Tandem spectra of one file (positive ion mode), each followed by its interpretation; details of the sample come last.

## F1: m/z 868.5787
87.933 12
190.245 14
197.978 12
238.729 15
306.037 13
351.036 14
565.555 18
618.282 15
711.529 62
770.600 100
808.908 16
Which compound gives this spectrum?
Tentative composition C49H84NNaO8P+. Another ion of the same compound would help confirm this.

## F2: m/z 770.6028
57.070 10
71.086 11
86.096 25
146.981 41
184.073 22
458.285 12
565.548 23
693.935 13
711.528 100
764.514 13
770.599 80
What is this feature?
Neutral losses: C3H9N to 711.528.

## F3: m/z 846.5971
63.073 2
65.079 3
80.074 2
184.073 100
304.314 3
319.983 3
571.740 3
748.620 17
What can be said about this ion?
Tentative composition C49H85NO8P+. Confidence 0.72.
Peak formulas, by exact mass: 184.073 C5H15NO4P+ | 748.620 C49H82NO4+ (H3PO4 lost)

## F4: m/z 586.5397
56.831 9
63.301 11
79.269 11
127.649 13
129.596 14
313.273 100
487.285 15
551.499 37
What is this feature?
Tentative composition C35H72NO5+.
Peak formulas, by exact mass: 313.273 C19H37O3+ | 551.499 C35H67O4+ (H2O + NH3 lost)

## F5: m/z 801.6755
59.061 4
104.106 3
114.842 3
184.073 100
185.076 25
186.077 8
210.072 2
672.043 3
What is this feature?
Probably SM 41:2;O2, C46H91N2O6P, as [M+H]+. The selected precursor is its M+2 isotope peak. Confidence 0.84.

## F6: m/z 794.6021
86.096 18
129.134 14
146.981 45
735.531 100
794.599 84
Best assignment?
Probably PC O-36:2, C44H86NO7P, as [M+Na]+. Confidence 0.81.
Peak formulas, by exact mass: 86.096 C5H12N+ | 146.981 C2H5NaO4P+ | 735.531 C41H77NaO7P+ (C3H9N lost) | 794.599 precursor

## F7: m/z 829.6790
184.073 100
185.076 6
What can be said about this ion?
Tentative composition C47H94N2O7P+. Confidence 0.64.
Peak formulas, by exact mass: 184.073 C5H15NO4P+

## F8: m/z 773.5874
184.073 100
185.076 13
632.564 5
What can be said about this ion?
Tentative composition C43H83NO8P+.

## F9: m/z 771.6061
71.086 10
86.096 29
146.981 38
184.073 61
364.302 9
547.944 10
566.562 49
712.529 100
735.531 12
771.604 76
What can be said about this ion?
Neutral losses: C3H9N to 712.529.

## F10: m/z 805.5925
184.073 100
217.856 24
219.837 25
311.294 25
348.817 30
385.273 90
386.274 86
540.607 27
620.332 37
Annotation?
The ion is C47H83NO7P+. The selected precursor is its M+1 isotope peak.

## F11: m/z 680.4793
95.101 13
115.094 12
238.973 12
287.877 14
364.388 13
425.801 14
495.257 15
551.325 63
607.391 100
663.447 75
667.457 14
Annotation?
Tentative composition C42H67NO4P+. A better scan would help confirm this.

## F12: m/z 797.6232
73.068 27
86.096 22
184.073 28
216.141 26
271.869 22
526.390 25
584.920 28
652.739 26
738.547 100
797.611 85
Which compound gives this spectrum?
Tentative composition C44H88NNaO7P+. The selected precursor is its M+1 isotope peak.

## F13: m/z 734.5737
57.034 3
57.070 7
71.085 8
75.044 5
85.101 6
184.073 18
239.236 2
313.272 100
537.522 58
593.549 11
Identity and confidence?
Ranked ion formulas (unconfirmed): C40H80NO10+ 0.24; C47H76NO5+ 0.18.

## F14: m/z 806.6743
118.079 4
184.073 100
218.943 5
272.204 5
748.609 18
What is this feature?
Probably SM 39:1;O3, C44H89N2O7P, as [M+NH4]+. Confidence 0.72.
Peak formulas, by exact mass: 184.073 C5H15NO4P+

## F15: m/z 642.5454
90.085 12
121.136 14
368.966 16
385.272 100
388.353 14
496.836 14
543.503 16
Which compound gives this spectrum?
Tentative composition C41H72NO4+. Confidence 0.71.
Peak formulas, by exact mass: 385.272 C25H37O3+

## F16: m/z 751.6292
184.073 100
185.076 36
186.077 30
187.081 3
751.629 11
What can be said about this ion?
Ranked ion formulas (unconfirmed): C41H88N2O7P+ 0.12.

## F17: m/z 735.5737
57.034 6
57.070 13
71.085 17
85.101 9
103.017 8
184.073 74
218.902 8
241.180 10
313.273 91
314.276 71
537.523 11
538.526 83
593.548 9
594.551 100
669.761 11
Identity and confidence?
Neutral losses: C2H8NO4P to 594.551.

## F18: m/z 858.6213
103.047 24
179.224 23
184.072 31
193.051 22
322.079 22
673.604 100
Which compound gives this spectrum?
Ion C47H89NO10P+, likely [M+H]+ of C47H88NO10P; structure open. Class: Glycerophospholipids. Confidence 0.80.
Peak formulas, by exact mass: 184.072 C5H15NO4P+ | 322.079 C12H19O8P+•

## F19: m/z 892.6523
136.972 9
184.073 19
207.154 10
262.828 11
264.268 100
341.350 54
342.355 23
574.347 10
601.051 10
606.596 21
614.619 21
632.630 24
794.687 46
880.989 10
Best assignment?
Probably SHexCer 42:1;O2, C48H93NO11S, as [M+H]+. Confidence 0.90.
Peak formulas, by exact mass: 136.972 C2HO7+ | 184.073 C9H12O4+• | 264.268 C18H34N+ | 606.596 C40H80NS+ | 614.619 C42H80NO+ | 632.630 C42H82NO2+ | 794.687 C48H92NO7+ (H2O4S lost)

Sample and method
Organism: Homo sapiens
Acquired on: Thermo Q Exactive Orbitrap
Study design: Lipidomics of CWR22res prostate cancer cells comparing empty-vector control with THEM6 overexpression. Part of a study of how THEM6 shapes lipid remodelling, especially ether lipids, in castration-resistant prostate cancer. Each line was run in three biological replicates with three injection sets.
This injection: material: prostate cancer cells; genotype: THEM6 overexpression; strain: CWR22res; extract: butanol-methanol 1:1; condition: CWR22res_T6_OE
Data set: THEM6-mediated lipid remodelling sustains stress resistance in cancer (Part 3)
